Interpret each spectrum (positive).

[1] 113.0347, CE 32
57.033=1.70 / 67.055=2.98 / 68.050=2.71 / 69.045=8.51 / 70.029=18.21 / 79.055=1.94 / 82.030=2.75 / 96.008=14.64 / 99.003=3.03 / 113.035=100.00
[M+H]+ of C4H4N2O2; best candidate, uncertain: Uracil, O=c1cc[nH]c(=O)[nH]1. (p = 0.64) The spectrum may be mixed. RT = 9.9 min.
Possible structures for C4H4N2O2 [M+H]+ (probability): Uracil, O=c1cc[nH]c(=O)[nH]1 (64%); something else (36%)
Peak assignments: 57.033 = C3H5O+ loss of CN2O; 69.045 = C3H5N2+ loss of CO2; 70.029 = C3H4NO+ loss of HNCO; 96.008 = C4H2NO2+ loss of NH3; 113.035 = C4H5N2O2+ precursor

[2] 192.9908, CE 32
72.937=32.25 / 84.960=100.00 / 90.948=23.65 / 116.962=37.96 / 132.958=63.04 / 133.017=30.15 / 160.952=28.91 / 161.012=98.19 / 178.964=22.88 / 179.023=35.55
Likely inorganic or metal-containing ion. (p = 0.80) The spectrum may be mixed. RT = 9.9 min

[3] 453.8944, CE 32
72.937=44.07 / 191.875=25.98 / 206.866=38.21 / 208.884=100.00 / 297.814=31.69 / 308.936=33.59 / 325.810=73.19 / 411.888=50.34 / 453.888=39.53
Likely inorganic or metal-containing ion. (p = 0.80). RT = 9.9 min

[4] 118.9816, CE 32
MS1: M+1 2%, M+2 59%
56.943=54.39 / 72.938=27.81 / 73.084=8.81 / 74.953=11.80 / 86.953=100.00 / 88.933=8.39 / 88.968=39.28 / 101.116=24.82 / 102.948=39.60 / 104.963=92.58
Likely inorganic or metal-containing ion. (p = 0.80). RT = 9.9 min

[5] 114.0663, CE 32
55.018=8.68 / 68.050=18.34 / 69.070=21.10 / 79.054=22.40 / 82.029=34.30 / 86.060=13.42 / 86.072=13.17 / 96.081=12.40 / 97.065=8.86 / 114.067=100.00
Ion formula C4H8N3O+; adduct and structure open. The spectrum may be mixed. RT = 9.9 min

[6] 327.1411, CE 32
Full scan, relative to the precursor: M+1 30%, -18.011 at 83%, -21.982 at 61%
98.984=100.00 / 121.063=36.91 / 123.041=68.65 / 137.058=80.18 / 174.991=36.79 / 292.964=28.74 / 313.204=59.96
Best ion formula, uncertain: C14H24NaO7+. This spectrum alone may not be enough to confirm it. (p = 0.71). RT = 9.9 min.
Peak assignments: 121.063 = C6H10NaO+; 123.041 = C5H8NaO2+; 137.058 = C6H10NaO2+

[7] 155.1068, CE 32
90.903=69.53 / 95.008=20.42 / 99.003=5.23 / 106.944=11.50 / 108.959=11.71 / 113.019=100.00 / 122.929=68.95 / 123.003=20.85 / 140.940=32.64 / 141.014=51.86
Ion formula C9H15O2+; adduct and structure open. Possibly formed in the source. Some main peaks are unassigned, so the spectrum may be mixed. The spectrum may be mixed. RT = 9.9 min

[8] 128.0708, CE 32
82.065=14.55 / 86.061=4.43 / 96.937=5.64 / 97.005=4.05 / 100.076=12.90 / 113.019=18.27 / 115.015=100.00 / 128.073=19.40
Ion formula C6H10NO2+; adduct and structure open. A better scan would help confirm this. Some main peaks are unassigned, so the spectrum may be mixed. The spectrum may be mixed. RT = 9.9 min

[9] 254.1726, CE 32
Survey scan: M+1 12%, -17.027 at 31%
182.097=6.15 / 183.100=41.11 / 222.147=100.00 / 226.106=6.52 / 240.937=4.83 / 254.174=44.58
Best ion formula, uncertain: C12H25NNaO3+. A better scan would help confirm this. (p = 0.82). RT = 9.9 min.
Peak assignments: 183.100 = C8H16NaO3+ loss of C4H9N; 222.147 = C11H21NNaO2+ loss of CH4O; 254.174 = C12H25NNaO3+ precursor

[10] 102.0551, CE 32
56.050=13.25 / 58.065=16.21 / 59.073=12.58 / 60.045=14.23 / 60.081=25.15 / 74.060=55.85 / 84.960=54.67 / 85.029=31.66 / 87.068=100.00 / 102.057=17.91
Ion C4H8NO2+, likely [M+H]+ of C4H7NO2; structure open. The spectrum may be mixed. RT = 9.9 min

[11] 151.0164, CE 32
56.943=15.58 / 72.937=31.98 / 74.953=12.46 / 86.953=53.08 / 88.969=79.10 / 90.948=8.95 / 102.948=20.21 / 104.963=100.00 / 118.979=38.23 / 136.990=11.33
Likely inorganic or metal-containing ion. (p = 0.80) The spectrum may be mixed. RT = 9.9 min

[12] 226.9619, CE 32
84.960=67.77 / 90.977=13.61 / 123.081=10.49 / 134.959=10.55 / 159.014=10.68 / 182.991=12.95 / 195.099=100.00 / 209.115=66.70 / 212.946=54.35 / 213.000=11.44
Unknown. The spectrum may be mixed. RT = 9.9 min

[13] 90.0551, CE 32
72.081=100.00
Best ion formula, uncertain: C3H8NO2+. Some main peaks are unassigned, so the spectrum may be mixed. The spectrum may be mixed. RT = 9.9 min

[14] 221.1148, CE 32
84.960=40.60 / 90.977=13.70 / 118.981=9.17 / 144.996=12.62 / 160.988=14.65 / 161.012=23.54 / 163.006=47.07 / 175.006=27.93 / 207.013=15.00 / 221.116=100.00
Best ion formula, uncertain: C11H18NaO3+. This ion alone may not settle the call. Some main peaks are unassigned, so the spectrum may be mixed. The spectrum may be mixed. RT = 9.9 min

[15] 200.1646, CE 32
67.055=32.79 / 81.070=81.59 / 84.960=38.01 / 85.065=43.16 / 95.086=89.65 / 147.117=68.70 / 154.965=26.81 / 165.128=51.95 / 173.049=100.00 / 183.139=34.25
Ion formula C11H22NO2+; adduct and structure open. A better scan would help confirm this. (p = 0.94) The spectrum may be mixed. RT = 9.9 min.
Peak assignments: 67.055 = C5H7+; 81.070 = C6H9+; 85.065 = C5H9O+; 95.086 = C7H11+; 147.117 = C11H15+ loss of 2 H2O + NH3; 165.128 = C11H17O+ loss of H2O + NH3; 183.139 = C11H19O2+ loss of NH3

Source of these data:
Organism or sample type: Homo sapiens
Acquired on: Thermo Q Exactive HF-X Orbitrap
Material: NIST SRM 1950 blood plasma
Run type: standard
Sample metadata: chromatography: Reversed phase; Acquity UPLC HSS T3 C18 (100 x 2.1mm, 1.8um)
Study: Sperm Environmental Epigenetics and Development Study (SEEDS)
